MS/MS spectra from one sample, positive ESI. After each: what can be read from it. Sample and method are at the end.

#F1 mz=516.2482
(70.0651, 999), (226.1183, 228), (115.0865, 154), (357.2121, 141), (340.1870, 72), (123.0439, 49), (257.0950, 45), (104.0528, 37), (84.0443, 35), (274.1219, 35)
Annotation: By mass alone: 115.0865 C5H11N2O+, 70.0651 C4H8N+. Often a marker: 70.0651 (proline immonium); isomers are possible. Tentative formulas, best first: C22H38N5O7S+ (91% of fragment height). Observed at 275 s.

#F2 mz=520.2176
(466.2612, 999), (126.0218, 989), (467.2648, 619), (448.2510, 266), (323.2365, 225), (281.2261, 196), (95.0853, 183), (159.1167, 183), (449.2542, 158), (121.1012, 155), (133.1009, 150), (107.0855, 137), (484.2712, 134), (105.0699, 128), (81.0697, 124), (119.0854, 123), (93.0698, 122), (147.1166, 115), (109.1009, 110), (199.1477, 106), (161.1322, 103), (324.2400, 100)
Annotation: Tentative composition C26H34NO10+. Another ion of the same compound would help confirm this. Much of the strong signal is not assigned to this ion. Observed at 277 s.

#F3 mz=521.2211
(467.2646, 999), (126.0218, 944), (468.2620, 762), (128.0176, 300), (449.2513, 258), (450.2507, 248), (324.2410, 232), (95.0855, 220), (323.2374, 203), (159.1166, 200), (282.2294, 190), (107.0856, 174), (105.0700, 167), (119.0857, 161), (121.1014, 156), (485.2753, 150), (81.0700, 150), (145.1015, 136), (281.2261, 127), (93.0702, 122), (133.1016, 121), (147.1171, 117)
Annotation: By mass alone: 159.1166 C12H15+, 147.1171 C11H15+, 145.1015 C11H13+, 133.1016 C10H13+, 121.1014 C9H13+, 119.0857 C9H11+, 107.0856 C8H11+, 105.0700 C8H9+, 95.0855 C7H11+, 93.0702 C7H9+, 81.0700 C6H9+. Observed at 279 s.

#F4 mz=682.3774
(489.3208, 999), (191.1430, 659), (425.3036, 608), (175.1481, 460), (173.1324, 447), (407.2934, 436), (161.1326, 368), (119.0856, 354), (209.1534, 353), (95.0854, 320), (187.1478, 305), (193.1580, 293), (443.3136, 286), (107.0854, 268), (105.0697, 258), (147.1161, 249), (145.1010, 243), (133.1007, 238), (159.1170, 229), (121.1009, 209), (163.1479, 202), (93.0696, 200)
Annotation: C35H56NO12+; most likely C35H52O12 as [M+NH4]+. No structure assigned. (p = 0.74). Observed at 299 s.
Peaks:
93.0696 C7H9+
95.0854 C7H11+
105.0697 C8H9+
107.0854 C8H11+
119.0856 C9H11+
121.1009 C9H13+
133.1007 C10H13+
145.1010 C11H13+
147.1161 C11H15+
159.1170 C12H15+
161.1326 C12H17+
163.1479 C12H19+
173.1324 C13H17+
175.1481 C13H19+
187.1478 C14H19+
191.1430 C13H19O+
193.1580 C13H21O+
209.1534 C13H21O2+
407.2934 C28H39O2+
425.3036 C28H41O3+
443.3136 C28H43O4+
489.3208 C29H45O6+

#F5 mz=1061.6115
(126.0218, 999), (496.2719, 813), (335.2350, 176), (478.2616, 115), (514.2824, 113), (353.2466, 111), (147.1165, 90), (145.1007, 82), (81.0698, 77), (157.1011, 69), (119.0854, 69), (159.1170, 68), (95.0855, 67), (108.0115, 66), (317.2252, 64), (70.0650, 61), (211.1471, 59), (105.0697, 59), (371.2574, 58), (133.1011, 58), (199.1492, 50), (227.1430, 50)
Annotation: By mass alone: 159.1170 C12H15+, 157.1011 C12H13+, 147.1165 C11H15+, 145.1007 C11H13+, 133.1011 C10H13+, 119.0854 C9H11+, 105.0697 C8H9+, 95.0855 C7H11+, 81.0698 C6H9+, 70.0650 C4H8N+. Observed at 314 s.

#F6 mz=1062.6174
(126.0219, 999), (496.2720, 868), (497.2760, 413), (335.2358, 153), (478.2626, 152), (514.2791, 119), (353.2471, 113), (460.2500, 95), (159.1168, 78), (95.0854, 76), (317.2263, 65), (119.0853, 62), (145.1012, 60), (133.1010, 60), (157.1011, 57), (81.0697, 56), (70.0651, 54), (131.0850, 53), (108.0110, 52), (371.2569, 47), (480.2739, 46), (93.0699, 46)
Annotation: By mass alone: 159.1168 C12H15+, 157.1011 C12H13+, 145.1012 C11H13+, 133.1010 C10H13+, 131.0850 C10H11+, 119.0853 C9H11+, 95.0854 C7H11+, 81.0697 C6H9+, 70.0651 C4H8N+. Observed at 316 s.

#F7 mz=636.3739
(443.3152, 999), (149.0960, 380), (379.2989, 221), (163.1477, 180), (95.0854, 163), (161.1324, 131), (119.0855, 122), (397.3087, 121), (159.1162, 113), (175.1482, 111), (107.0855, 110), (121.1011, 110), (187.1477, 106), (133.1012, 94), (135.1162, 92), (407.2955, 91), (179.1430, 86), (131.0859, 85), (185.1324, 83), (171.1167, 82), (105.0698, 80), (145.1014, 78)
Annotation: Tentative composition C34H54NO10+. (p = 0.70). Observed at 359 s.
Peaks:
95.0854 C7H11+
105.0698 C8H9+
107.0855 C8H11+
119.0855 C9H11+
121.1011 C9H13+
131.0859 C10H11+
133.1012 C10H13+
135.1162 C10H15+
145.1014 C11H13+
149.0960 C10H13O+
159.1162 C12H15+
161.1324 C12H17+
163.1477 C12H19+
171.1167 C13H15+
175.1482 C13H19+
179.1430 C12H19O+
185.1324 C14H17+
187.1477 C14H19+
379.2989 C27H39O+
397.3087 C27H41O2+
407.2955 C28H39O2+
443.3152 C28H43O4+

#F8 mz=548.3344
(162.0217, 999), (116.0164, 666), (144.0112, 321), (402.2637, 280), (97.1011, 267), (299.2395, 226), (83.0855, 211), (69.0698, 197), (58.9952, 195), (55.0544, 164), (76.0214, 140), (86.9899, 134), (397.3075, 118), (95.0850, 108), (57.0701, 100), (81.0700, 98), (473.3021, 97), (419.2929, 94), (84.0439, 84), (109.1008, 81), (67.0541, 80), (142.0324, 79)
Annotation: By mass alone: 109.1008 C8H13+, 97.1011 C7H13+, 95.0850 C7H11+, 84.0439 C4H6NO+, 83.0855 C6H11+, 81.0700 C6H9+, 69.0698 C5H9+, 67.0541 C5H7+, 57.0701 C4H9+, 55.0544 C4H7+. Observed at 408 s.

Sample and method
Organism: Mus musculus
Mass spectrometer: Q Exactive
Preparation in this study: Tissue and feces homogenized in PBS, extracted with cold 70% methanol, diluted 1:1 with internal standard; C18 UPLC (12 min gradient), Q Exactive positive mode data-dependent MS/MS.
Genotype: wild type
Material: gallbladder
Extract: 70% methanol
Title: BAAT knockout mouse metabolome
